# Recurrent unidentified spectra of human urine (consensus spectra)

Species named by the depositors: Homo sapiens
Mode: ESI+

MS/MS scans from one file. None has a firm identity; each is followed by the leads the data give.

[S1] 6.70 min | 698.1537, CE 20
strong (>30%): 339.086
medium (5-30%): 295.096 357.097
Tentative formulas, best first: C22H37NO22P+ 0.10.

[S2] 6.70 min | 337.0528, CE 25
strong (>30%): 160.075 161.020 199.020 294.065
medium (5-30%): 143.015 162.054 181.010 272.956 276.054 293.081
Losses from the precursor: C6H8O6 to 161.020.

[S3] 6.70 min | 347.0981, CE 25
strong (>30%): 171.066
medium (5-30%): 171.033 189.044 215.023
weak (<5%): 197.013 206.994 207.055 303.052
Tentative formulas, best first: C11H21N2NaO7P+ 0.14. Losses from the precursor: C6H8O6 to 171.066. Small ions: 171.066 C8H11O4+.
